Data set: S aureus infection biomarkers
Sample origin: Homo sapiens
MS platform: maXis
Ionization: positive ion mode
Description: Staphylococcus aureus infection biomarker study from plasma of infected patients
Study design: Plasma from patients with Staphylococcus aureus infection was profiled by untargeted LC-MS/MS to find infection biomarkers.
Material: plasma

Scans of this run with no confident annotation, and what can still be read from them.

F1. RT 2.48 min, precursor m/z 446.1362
- 95.013 | 1
- 113.025 | 5
- 127.034 | 7
- 128.041 | 2
- 131.031 | 1
- 141.017 | 10 (C6H5O4+)
- 153.054 | 1
- 155.065 | 10
- 159.031 | 1
- 165.051 | 17 (C10H7F2+)
- 166.054 | 3
- 183.061 | 37
- 184.066 | 5
- 234.083 | 6 (C12H10F2N3+)
- 235.088 | 2
- 252.093 | 19
- 253.097 | 2
- 270.104 | 100 (C12H14F2N3O2+ loss of C6H8O6)
- 271.104 | 13
- 272.105 | 1
- 301.071 | 1
- 371.070 | 2
- 446.131 | 2 (C18H22F2N3O8+ (precursor))
-> Likely formula C18H21F2N3O8 ([M+H]+, ion C18H22F2N3O8+). Likely class: Organooxygen compounds.
Structure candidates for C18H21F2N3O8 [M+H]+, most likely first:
CC(OC1OC(C(=O)O)C(O)C(O)C1O)C(O)(Cn1cncn1)c1ccc(F)cc1F (in silico) 0.08
CC(OC1OC(C(=O)O)C(O)C(O)C1O)C(O)(Cn1cncn1)c1cc(F)ccc1F (in silico) 0.05
CC(O)C(Cn1cncn1)(OC1OC(C(=O)O)C(O)C(O)C1O)c1ccc(F)cc1F (in silico) 0.04
something else 0.83

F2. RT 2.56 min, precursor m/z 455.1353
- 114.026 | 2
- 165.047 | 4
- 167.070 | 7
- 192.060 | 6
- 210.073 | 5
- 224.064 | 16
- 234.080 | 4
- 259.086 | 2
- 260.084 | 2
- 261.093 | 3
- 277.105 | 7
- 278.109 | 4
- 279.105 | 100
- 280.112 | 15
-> Mass differences fit C6H8O6 to 279.105. Candidate ion formulas, none certain: C20H24N4NaO5S+, score 0.09.

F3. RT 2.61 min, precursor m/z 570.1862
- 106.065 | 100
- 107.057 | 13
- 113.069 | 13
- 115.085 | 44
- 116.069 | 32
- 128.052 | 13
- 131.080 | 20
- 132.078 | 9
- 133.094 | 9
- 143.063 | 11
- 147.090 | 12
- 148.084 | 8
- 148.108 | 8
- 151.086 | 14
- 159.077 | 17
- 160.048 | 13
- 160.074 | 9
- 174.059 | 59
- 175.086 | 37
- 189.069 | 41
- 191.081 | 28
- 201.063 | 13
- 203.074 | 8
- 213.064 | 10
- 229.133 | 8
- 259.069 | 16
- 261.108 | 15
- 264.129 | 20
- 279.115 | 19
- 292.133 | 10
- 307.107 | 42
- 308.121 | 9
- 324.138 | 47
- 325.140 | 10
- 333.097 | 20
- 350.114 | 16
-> By mass alone: 147.090 C9H11N2+, 116.069 C5H10NO2+, 115.085 C5H11N2O+, 106.065 C7H8N+.

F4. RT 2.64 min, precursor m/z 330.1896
- 79.057 | 6
- 85.027 | 43 (C4H5O2+)
- 86.031 | 9
- 95.086 | 34
- 105.052 | 9
- 105.070 | 21 (C8H9+)
- 106.065 | 6 (C7H8N+)
- 109.067 | 9
- 123.080 | 100 (C8H11O+)
- 124.087 | 10
- 133.091 | 6
- 139.014 | 5
- 144.104 | 6
- 151.073 | 48
- 169.081 | 13
- 171.990 | 12
- 172.991 | 7
- 173.064 | 6
- 174.061 | 9
- 187.054 | 5
- 190.160 | 5
- 213.071 | 5
- 219.050 | 5
- 241.098 | 20
- 253.107 | 9 (C13H17O5+ loss of C3H11NO)
- 255.088 | 7
- 267.071 | 6
- 330.188 | 30 (C16H28NO6+ (precursor))
-> Ion formula C16H28NO6+; adduct and structure open. A better scan would help confirm this.

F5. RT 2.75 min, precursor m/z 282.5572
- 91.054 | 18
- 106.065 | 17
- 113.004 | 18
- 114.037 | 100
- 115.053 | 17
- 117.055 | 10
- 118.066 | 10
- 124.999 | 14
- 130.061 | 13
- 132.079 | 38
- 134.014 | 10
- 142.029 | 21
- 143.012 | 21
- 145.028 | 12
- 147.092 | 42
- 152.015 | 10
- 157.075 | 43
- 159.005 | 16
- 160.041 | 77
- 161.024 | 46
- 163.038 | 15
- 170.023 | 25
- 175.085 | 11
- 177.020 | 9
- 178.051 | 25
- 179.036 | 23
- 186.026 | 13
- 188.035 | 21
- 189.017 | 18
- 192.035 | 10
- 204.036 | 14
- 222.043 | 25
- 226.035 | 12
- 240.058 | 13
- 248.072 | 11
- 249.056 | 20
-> Unknown.

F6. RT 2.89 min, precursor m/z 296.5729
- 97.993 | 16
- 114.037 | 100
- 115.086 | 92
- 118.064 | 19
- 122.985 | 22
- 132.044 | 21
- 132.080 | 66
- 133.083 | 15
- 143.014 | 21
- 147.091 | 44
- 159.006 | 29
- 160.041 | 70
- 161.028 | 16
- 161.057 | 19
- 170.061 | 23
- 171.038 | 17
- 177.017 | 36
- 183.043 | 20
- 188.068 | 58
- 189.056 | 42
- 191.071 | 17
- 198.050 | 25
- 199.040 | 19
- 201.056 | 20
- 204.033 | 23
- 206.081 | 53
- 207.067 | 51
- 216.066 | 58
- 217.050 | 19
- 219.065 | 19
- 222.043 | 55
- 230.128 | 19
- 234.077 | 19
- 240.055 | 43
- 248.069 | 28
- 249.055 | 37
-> No annotation.

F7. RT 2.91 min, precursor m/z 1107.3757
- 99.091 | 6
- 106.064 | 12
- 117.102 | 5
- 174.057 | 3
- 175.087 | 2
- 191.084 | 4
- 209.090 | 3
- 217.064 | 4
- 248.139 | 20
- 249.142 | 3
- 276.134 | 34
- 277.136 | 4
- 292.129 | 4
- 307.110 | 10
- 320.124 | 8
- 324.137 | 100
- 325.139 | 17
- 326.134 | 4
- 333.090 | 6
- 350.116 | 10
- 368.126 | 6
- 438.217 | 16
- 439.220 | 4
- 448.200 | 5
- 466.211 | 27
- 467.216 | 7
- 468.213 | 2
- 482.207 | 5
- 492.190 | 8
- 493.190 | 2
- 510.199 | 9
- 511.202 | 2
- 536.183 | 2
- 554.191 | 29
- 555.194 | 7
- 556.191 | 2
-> By mass alone: 117.102 C5H13N2O+, 106.064 C7H8N+, 99.091 C5H11N2+.

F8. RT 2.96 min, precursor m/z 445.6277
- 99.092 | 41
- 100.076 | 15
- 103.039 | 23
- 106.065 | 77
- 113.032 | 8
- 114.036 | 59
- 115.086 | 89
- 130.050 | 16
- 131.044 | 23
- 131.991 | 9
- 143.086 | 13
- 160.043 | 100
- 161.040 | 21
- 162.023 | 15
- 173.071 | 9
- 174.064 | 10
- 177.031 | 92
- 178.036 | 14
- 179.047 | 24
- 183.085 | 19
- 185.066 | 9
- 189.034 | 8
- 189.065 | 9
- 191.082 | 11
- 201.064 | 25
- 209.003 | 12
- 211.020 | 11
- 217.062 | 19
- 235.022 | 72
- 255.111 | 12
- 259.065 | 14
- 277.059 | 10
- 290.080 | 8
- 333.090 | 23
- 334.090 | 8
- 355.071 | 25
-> By mass alone: 130.050 C5H8NO3+, 115.086 C5H11N2O+, 106.065 C7H8N+, 103.039 C4H7O3+, 100.076 C5H10NO+, 99.092 C5H11N2+.

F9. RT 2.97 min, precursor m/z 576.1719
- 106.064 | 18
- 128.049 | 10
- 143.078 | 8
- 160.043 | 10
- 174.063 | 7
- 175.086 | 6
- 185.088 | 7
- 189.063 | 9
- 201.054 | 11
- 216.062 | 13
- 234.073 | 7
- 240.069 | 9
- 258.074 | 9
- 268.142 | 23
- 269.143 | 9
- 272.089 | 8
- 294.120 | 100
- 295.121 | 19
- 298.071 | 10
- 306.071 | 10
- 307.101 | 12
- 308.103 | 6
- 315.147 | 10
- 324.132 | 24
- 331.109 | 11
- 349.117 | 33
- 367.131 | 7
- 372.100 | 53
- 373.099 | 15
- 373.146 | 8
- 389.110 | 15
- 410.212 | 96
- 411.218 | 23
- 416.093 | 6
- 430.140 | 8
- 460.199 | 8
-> By mass alone: 128.049 C9H6N+, 106.064 C7H8N+.

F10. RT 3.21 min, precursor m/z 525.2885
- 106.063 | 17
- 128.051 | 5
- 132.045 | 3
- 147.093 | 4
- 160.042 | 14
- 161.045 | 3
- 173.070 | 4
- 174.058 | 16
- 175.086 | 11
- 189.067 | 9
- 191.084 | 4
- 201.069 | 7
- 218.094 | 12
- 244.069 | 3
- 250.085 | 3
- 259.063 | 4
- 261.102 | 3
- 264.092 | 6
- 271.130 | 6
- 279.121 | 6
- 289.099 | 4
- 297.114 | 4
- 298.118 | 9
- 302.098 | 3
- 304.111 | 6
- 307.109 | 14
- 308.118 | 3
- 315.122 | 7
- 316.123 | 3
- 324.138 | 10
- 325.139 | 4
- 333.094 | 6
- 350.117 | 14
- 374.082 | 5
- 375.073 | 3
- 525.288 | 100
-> Best ion formula, uncertain: C22H46NaO12+. Another ion of the same compound would help confirm this.

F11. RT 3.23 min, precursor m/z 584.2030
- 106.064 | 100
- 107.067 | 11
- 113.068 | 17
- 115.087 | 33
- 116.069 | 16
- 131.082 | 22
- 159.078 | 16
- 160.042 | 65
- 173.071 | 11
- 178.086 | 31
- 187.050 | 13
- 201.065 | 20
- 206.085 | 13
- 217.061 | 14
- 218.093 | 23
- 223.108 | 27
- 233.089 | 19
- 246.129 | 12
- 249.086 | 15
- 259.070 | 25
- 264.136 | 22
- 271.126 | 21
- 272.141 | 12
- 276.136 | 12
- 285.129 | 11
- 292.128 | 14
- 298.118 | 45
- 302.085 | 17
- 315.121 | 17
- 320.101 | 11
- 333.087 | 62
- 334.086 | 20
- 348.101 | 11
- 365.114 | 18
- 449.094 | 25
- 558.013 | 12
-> By mass alone: 116.069 C5H10NO2+, 106.064 C7H8N+.

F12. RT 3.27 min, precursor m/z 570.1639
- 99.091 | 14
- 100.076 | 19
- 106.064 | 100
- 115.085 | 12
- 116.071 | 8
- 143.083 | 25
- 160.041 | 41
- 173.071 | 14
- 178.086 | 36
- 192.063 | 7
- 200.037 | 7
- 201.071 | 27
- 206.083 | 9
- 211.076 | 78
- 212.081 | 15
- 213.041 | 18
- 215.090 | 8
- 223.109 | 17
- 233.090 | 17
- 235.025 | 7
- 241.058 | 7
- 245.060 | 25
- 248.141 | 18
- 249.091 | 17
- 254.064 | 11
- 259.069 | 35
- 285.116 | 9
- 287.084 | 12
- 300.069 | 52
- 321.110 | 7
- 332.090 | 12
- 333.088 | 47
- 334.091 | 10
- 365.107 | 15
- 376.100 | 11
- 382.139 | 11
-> By mass alone: 106.064 C7H8N+, 100.076 C5H10NO+, 99.091 C5H11N2+.

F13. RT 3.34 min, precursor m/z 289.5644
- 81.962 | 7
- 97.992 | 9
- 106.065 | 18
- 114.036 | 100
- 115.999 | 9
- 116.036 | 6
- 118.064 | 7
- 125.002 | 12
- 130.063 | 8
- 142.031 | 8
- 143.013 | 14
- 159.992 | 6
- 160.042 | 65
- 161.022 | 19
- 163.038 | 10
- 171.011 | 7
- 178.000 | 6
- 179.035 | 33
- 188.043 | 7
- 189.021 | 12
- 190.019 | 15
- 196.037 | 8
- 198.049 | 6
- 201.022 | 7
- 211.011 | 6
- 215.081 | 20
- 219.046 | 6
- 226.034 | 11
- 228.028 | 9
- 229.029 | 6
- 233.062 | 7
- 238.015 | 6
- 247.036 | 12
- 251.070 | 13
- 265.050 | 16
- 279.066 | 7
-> Unassigned.

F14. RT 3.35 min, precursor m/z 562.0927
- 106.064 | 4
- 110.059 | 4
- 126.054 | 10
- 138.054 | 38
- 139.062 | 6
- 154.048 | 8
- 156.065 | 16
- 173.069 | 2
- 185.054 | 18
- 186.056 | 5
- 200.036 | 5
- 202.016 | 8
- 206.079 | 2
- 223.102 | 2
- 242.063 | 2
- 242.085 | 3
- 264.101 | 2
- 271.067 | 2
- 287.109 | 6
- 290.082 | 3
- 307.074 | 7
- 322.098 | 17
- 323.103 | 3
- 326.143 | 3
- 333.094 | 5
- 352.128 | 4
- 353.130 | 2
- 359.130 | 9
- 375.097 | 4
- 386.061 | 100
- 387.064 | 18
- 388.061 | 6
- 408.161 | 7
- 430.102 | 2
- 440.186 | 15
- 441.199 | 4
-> Mass differences fit C6H8O6 to 386.061. By mass alone: 156.065 C7H10NO3+.

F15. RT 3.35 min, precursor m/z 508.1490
- 79.055 | 5 (C6H7+)
- 87.026 | 7 (C4H7S+)
- 99.095 | 20
- 106.064 | 100 (C7H8N+)
- 107.068 | 14
- 114.038 | 6
- 115.050 | 7 (C4H7N2O2+)
- 128.051 | 8
- 132.046 | 12
- 137.058 | 6
- 146.058 | 11 (C7H6N4+•)
- 159.036 | 6
- 160.041 | 56
- 162.038 | 11
- 164.051 | 22 (C9H10NS+)
- 174.056 | 32
- 175.065 | 8
- 185.087 | 7
- 192.046 | 47 (C10H10NOS+)
- 193.046 | 10
- 201.066 | 9 (C11H9N2O2+)
- 212.047 | 8 (C8H10N3O2S+)
- 213.063 | 9
- 215.049 | 6
- 261.103 | 7 (C5H17N4O8+)
- 264.095 | 12
- 285.125 | 6 (C13H21N2O3S+)
- 289.102 | 7
- 292.092 | 5
- 305.097 | 9
- 314.139 | 7
- 350.125 | 7
-> Likely formula C21H25N5O8S ([M+H]+, ion C21H26N5O8S+). Likely class: Peptidomimetics.
Structure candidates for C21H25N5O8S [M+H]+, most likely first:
CC1(C)SC2C(NC(=O)C(NC(=O)NCCNC(=O)C(=O)O)c3ccccc3)C(=O)N2C1C(=O)O (in silico) 0.12
something else 0.88

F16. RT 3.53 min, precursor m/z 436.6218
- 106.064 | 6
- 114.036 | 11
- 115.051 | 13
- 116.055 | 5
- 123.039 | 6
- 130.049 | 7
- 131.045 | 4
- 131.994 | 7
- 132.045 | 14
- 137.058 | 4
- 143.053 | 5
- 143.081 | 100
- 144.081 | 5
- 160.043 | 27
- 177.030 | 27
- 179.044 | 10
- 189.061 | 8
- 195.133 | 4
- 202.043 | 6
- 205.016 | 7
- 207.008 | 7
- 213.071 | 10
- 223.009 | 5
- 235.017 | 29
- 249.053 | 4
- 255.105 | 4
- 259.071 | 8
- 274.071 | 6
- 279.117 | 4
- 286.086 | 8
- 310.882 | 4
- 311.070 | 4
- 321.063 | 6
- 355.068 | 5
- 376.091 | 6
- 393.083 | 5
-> By mass alone: 143.081 C6H11N2O2+, 130.049 C5H8NO3+, 106.064 C7H8N+.
